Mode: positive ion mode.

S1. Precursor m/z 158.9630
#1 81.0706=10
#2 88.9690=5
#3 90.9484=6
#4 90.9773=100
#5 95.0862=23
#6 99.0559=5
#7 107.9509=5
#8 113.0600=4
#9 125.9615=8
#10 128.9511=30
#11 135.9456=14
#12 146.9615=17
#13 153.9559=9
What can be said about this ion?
Likely inorganic or metal-containing ion. (p = 0.80). RT 0.6 min.

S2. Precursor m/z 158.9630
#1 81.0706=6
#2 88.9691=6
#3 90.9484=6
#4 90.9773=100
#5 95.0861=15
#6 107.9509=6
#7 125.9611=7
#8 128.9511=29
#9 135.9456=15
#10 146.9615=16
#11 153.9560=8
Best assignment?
Likely inorganic or metal-containing ion. (p = 0.80). RT 1.0 min.

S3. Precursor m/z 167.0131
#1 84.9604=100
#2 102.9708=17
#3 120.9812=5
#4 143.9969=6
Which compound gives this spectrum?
Likely inorganic or metal-containing ion. (p = 0.80). RT 0.4 min.

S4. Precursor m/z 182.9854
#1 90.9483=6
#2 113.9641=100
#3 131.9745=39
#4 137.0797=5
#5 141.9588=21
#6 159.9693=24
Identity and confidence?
Likely inorganic or metal-containing ion. (p = 0.80). RT 0.5 min.

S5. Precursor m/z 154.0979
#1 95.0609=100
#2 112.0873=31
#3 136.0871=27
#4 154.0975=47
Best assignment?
[M+H]+ of C7H11N3O, probably N-Acetylhistamine, CC(=O)NCCc1c[nH]cn1. (p = 0.88). RT 0.3 min.
Fragment ions: 95.0609 C5H7N2+ (piece *CCc1c[nH]cn1) | 112.0873 C5H10N3+ | 136.0871 C7H10N3+ | 154.0975 C7H12N3O+ precursor
Ranked candidates for C7H11N3O [M+H]+: 0.88 N-Acetylhistamine, CC(=O)NCCc1c[nH]cn1 | 0.12 something else

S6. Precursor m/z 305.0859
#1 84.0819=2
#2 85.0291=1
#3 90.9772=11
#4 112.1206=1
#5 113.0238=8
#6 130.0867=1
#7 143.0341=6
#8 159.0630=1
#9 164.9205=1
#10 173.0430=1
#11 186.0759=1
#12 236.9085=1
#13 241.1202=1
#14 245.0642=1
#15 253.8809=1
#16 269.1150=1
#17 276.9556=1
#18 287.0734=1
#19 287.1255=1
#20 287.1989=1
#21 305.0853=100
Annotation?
Ion formula probably C11H14N4NaO5+. This spectrum alone may not be enough to confirm it. (p = 0.60). RT 0.4 min.
Fragment ions: 84.0819 C5H10N+ | 85.0291 C4H5O2+ | 113.0238 C5H5O3+ | 130.0867 C6H12NO2+ | 186.0759 C8H12NO4+ | 305.0853 C11H14N4NaO5+ precursor

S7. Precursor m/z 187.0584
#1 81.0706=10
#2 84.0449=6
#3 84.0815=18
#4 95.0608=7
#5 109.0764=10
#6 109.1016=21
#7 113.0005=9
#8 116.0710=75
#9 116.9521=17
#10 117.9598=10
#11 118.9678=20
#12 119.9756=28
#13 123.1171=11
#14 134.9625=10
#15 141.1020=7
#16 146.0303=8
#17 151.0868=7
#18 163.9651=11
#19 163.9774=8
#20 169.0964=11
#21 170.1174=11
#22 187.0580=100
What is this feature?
Fragments with one fitting formula: 95.0608 C5H7N2+, 84.0449 C4H6NO+. No formula scored well. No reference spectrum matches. RT 0.3 min.

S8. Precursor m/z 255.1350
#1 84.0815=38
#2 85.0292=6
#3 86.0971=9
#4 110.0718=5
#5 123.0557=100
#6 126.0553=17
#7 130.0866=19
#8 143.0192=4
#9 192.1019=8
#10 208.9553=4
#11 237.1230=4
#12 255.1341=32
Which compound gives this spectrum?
Formula candidates: C12H19N2O4+, score 0.73. If right, neutral C12H18N2O4, [M+H]+. Assuming C12H19N2O4+: fragment formulas: 192.1019 C11H14NO2+, 130.0866 C6H12NO2+, 126.0553 C6H8NO2+, 123.0557 C6H7N2O+, 86.0971 C5H12N+, 85.0292 C4H5O2+, 84.0815 C5H10N+. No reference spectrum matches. RT 0.3 min.

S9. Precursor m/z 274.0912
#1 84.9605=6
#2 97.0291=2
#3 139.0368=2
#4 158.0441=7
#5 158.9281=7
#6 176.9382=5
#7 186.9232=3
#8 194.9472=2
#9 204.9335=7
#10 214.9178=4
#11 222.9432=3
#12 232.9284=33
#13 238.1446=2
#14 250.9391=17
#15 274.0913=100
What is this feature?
Likely inorganic or metal-containing ion. (p = 0.80). RT 0.6 min.

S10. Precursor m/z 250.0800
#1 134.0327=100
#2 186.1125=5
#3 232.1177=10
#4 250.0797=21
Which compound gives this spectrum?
Tentatively Deoxycytidine, N=c1ccn(C2CC(O)C(CO)O2)c(O)n1 or a related isomer (C9H13N3O4, [M+Na]+). (p = 0.53). RT 0.4 min.
Fragment ions: 134.0327 C4H5N3NaO+ | 250.0797 C9H13N3NaO4+ precursor
Ranked candidates for C9H13N3O4 [M+Na]+: 0.48 Deoxycytidine, N=c1ccn(C2CC(O)C(CO)O2)c(O)n1 | 0.04 Pentopyranine-C, N=c1ccn(C2OCC(O)CC2O)c(O)n1 | 0.04 CC1OC(n2ccc(N)nc2=O)C(O)C1O | 0.44 something else

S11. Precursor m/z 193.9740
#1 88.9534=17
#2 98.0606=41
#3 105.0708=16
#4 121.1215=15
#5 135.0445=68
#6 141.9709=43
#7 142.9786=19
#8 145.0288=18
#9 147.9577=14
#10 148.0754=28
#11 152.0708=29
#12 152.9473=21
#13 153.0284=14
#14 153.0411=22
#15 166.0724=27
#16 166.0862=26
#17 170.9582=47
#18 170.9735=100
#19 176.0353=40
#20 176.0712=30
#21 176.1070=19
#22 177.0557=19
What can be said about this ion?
No formula scored well. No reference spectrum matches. RT 1.0 min.

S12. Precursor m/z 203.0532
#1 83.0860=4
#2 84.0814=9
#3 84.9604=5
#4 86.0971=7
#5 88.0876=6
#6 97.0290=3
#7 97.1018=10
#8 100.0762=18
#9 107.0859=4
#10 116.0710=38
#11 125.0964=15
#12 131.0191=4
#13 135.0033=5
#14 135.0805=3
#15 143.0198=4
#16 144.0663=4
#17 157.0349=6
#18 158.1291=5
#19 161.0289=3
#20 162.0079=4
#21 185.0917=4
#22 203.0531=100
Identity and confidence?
No formula scored well. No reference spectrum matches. RT 0.3 min.

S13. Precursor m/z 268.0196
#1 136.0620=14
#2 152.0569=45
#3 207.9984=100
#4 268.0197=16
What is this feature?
Precursor loses C2H4O2 to 207.9984. No formula scored well. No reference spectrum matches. RT 0.7 min.

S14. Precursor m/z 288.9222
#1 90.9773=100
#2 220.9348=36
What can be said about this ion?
Likely inorganic or metal-containing ion. (p = 0.80). RT 0.5 min.

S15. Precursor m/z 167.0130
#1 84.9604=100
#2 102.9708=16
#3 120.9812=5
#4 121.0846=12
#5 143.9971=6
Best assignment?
Likely inorganic or metal-containing ion. (p = 0.80). RT 0.9 min.

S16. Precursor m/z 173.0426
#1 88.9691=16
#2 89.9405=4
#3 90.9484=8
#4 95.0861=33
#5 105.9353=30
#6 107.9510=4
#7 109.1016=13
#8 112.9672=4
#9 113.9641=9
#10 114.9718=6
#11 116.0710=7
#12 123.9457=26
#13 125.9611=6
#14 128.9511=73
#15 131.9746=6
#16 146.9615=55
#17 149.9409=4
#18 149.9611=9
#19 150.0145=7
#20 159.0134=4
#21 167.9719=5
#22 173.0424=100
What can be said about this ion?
No formula scored well. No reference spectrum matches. RT 0.4 min.

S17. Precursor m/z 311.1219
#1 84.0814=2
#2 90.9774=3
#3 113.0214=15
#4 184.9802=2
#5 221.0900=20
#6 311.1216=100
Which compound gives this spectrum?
Ion formula probably C12H20N2NaO6+. (p = 0.58). RT 0.5 min.
Fragment ions: 84.0814 C5H10N+ | 113.0214 C3H6NaO3+ | 184.9802 C3H2N2NaO6+ | 221.0900 C9H14N2NaO3+ | 311.1216 C12H20N2NaO6+ precursor
Ranked candidates for C12H20N2O6 [M+Na]+: 0.12 4-[5-(2,3,4-trihydroxybutyl)pyrazin-2-yl]butane-1,2,3-triol, OCC(O)C(O)Cc1cnc(CC(O)C(O)CO)cn1 (in silico) | 0.04 4-[6-(2,3,4-trihydroxybutyl)pyrazin-2-yl]butane-1,2,3-triol, OCC(O)C(O)Cc1cncc(CC(O)C(O)CO)n1 | 0.84 something else

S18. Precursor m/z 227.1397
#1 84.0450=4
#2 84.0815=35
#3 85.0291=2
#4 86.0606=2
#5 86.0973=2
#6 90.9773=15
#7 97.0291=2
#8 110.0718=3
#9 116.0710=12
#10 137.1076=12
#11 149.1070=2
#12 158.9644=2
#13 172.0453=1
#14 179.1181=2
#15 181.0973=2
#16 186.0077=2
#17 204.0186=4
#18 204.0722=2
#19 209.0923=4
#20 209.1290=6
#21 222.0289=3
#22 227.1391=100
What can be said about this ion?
Ion formula probably C11H19N2O3+. This spectrum alone may not be enough to confirm it. (p = 0.73). RT 0.3 min.
Fragment ions: 84.0450 C4H6NO+ | 84.0815 C5H10N+ | 85.0291 C4H5O2+ | 86.0606 C4H8NO+ | 86.0973 C5H12N+ | 97.0291 C5H5O2+ | 116.0710 C5H10NO2+ | 137.1076 C8H13N2+ | 149.1070 C9H13N2+ | 179.1181 C10H15N2O+ | 181.0973 C9H13N2O2+ | 209.1290 C11H17N2O2+ | 227.1391 C11H19N2O3+ precursor
Ranked candidates for C11H18N2O3 [M+H]+: 0.25 1-(piperidine-2-carbonyl)pyrrolidine-2-carboxylic acid, O=C(O)C1CCCN1C(=O)C1CCCCN1 | 0.75 something else

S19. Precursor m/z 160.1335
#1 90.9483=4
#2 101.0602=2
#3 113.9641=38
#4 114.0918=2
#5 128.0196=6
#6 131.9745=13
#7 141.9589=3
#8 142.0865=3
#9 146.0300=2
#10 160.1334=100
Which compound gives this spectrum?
Ion formula probably C8H18NO2+. RT 0.3 min.

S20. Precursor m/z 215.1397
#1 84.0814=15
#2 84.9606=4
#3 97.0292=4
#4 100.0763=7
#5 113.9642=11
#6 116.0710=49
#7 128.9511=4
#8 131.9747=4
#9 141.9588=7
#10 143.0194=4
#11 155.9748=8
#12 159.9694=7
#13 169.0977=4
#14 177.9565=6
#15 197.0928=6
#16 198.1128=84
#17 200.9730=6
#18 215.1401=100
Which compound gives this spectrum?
Ion formula probably C10H19N2O3+. (p = 0.80). RT 0.3 min.
Fragment ions: 84.0814 C5H10N+ | 97.0292 C5H5O2+ | 100.0763 C5H10NO+ | 116.0710 C5H10NO2+ | 169.0977 C8H13N2O2+ | 198.1128 C10H16NO3+ | 215.1401 C10H19N2O3+ precursor

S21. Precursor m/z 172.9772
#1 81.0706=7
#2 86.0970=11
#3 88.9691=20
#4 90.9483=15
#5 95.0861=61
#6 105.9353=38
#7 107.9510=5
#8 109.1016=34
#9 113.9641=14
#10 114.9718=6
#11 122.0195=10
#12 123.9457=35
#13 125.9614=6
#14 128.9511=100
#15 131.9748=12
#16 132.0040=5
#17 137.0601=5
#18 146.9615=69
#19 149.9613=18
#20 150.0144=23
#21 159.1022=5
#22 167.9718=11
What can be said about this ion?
Likely inorganic or metal-containing ion. (p = 0.80). RT 0.5 min.

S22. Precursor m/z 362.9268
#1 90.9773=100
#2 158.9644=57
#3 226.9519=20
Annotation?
Likely inorganic or metal-containing ion. (p = 0.80). RT 0.8 min.

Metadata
Organism: Mus musculus
Mass spectrometer: Q Exactive
Study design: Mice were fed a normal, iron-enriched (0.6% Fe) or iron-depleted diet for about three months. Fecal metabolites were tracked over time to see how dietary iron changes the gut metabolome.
Material: feces
Health: healthy
Extract: methanol-water (4:1)
Method: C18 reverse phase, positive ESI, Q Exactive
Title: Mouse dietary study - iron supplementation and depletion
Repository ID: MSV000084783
